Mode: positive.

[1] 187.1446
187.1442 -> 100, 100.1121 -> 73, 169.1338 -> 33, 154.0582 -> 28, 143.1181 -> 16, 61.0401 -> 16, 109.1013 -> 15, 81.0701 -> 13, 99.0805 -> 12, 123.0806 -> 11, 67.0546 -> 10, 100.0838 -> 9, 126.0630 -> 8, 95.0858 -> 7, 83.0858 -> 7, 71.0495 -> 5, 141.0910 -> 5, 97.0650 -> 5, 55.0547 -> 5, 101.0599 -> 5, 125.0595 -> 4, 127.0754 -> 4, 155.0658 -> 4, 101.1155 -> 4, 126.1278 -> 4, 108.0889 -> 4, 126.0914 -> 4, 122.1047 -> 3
C9H19N2O2+; most likely C9H18N2O2 as [M+H]+. No structure assigned. Retention time: 140 s.
Fragment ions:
- 187.1442: C9H19N2O2+ (precursor)
- 169.1338: C9H17N2O+ loss of H2O
- 143.1181: C7H15N2O+ loss of C2H4O
- 141.0910: C8H13O2+ loss of CH6N2
- 127.0754: C7H11O2+ loss of C2H8N2
- 126.1278: C8H16N+ loss of CH3NO2
- 126.0914: C7H12NO+ loss of C2H7NO
- 123.0806: C8H11O+ loss of CH8N2O
- 109.1013: C8H13+ loss of CH6N2O2
- 101.0599: C5H9O2+ loss of C4H10N2
- 100.1121: C6H14N+ loss of C3H5NO2
- 99.0805: C6H11O+ loss of C3H8N2O
- 97.0650: C6H9O+ loss of C3H10N2O
- 95.0858: C7H11+ loss of C2H8N2O2
- 83.0858: C6H11+ loss of C3H8N2O2
- 81.0701: C6H9+ loss of C3H10N2O2
- 71.0495: C4H7O+ loss of C5H12N2O
- 67.0546: C5H7+ loss of C4H12N2O2
- 55.0547: C4H7+ loss of C5H12N2O2

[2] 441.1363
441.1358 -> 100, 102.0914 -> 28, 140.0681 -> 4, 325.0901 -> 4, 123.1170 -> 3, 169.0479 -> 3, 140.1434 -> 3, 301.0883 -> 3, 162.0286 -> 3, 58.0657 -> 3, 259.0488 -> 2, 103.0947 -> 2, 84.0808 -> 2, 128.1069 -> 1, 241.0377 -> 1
Small ions: 140.1434 C9H18N+, 123.1170 C9H15+, 84.0808 C5H10N+, 58.0657 C3H8N+. Retention time: 89 s.

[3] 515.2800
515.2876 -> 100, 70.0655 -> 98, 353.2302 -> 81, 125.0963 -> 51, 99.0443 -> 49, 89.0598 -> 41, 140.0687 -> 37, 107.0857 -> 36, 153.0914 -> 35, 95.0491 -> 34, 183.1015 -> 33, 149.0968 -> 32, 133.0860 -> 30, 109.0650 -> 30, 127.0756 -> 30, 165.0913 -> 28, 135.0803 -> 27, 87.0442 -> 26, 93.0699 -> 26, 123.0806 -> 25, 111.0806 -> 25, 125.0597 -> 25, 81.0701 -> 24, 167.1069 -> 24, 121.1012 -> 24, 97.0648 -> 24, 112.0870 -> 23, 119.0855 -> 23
Small ions: 149.0968 C10H13O+, 121.1012 C9H13+, 119.0855 C9H11+, 107.0857 C8H11+, 93.0699 C7H9+, 89.0598 C4H9O2+, 87.0442 C4H7O2+, 81.0701 C6H9+, 70.0655 C4H8N+. Candidate ion formulas, none certain: C21H43N2O12+, score 0.10. Retention time: 157 s.

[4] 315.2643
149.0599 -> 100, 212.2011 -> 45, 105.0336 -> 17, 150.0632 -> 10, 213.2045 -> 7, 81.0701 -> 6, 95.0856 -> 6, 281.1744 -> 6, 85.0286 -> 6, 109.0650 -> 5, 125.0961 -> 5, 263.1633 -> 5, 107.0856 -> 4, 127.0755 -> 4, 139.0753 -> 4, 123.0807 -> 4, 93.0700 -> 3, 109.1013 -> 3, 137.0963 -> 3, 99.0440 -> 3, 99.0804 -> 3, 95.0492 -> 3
Tentatively carboxymethyl-[3-(decanoylamino)propyl]-dimethylazanium, CCCCCCCCCC(=O)NCCC[N+](C)(C)CC(=O)O (C17H34N2O3, [M+H]+). Retention time: 170 s.
Chance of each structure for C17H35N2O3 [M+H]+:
- 0.69 carboxymethyl-[3-(decanoylamino)propyl]-dimethylazanium, CCCCCCCCCC(=O)NCCC[N+](C)(C)CC(=O)O
- 0.31 not listed
Fragment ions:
- 212.2011: C13H26NO+ loss of C4H9NO2
- 149.0599: C9H9O2+ loss of C8H26N2O
- 127.0755: C7H11O2+ loss of C10H24N2O
- 125.0961: C8H13O+ loss of C9H22N2O2
- 109.0650: C7H9O+
- 107.0856: C8H11+
- 105.0336: C7H5O+
- 95.0856: C7H11+
- 85.0286: C4H5O2+
- 81.0701: C6H9+

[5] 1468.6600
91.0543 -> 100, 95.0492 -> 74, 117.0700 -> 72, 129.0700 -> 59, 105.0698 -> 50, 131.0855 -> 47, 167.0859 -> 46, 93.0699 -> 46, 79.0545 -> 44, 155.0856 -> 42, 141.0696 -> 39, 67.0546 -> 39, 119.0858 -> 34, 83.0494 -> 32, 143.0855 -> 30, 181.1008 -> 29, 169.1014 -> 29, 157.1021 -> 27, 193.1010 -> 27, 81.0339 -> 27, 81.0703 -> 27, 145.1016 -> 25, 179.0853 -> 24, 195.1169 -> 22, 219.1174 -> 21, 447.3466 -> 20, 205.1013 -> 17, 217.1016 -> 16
Small ions: 169.1014 C13H13+, 157.1021 C12H13+, 155.0856 C12H11+, 145.1016 C11H13+, 143.0855 C11H11+, 141.0696 C11H9+, 131.0855 C10H11+, 129.0700 C10H9+, 119.0858 C9H11+, 117.0700 C9H9+, 105.0698 C8H9+, 93.0699 C7H9+, 91.0543 C7H7+, 81.0703 C6H9+, 79.0545 C6H7+, 67.0546 C5H7+. Retention time: 290 s.

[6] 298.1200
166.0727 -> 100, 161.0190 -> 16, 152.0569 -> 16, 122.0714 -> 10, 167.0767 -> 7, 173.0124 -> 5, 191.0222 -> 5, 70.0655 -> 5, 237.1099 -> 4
Candidate ion formulas, none certain: C16H16N3O3+, score 0.10. Retention time: 28 s.

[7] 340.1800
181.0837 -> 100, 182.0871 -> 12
Unknown. Retention time: 64 s.

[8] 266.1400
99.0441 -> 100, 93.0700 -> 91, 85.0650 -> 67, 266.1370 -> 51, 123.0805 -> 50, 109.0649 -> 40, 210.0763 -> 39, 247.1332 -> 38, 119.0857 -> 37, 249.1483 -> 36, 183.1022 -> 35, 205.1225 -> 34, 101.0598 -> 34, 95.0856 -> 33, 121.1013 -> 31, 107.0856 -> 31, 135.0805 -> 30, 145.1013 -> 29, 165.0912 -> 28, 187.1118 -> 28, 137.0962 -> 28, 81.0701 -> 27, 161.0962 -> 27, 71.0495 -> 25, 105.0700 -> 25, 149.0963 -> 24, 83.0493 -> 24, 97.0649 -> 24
Ion formula probably C14H20NO4+. This spectrum alone may not be enough to confirm it. Retention time: 153 s.
Fragment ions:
- 266.1370: C14H20NO4+ (precursor)
- 210.0763: C10H12NO4+ loss of C4H8
- 205.1225: C13H17O2+ loss of CH3NO2
- 187.1118: C13H15O+ loss of CH5NO3
- 183.1022: C10H15O3+ loss of C4H5NO
- 165.0912: C10H13O2+ loss of C4H7NO2
- 161.0962: C11H13O+ loss of C3H7NO3
- 149.0963: C10H13O+ loss of C4H7NO3
- 145.1013: C11H13+ loss of C3H7NO4
- 137.0962: C9H13O+ loss of C5H7NO3
- 135.0805: C9H11O+ loss of C5H9NO3
- 123.0805: C8H11O+ loss of C6H9NO3
- 121.1013: C9H13+ loss of C5H7NO4
- 119.0857: C9H11+ loss of C5H9NO4
- 109.0649: C7H9O+ loss of C7H11NO3
- 107.0856: C8H11+ loss of C6H9NO4
- 105.0700: C8H9+ loss of C6H11NO4
- 101.0598: C5H9O2+ loss of C9H11NO2
- 99.0441: C5H7O2+ loss of C9H13NO2
- 97.0649: C6H9O+ loss of C8H11NO3
- 95.0856: C7H11+ loss of C7H9NO4
- 93.0700: C7H9+ loss of C7H11NO4
- 85.0650: C5H9O+ loss of C9H11NO3
- 83.0493: C5H7O+ loss of C9H13NO3
- 81.0701: C6H9+ loss of C8H11NO4
- 71.0495: C4H7O+ loss of C10H13NO3

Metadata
Species: Homo sapiens
MS platform: Q Exactive
Sample metadata: method: C18 reverse phase, positive ESI, Q Exactive; extract: ethanol-water (9:1); material: oral cavity swab; time: day 2
Keywords: SEED, untargeted metabolomics, fecal
Repository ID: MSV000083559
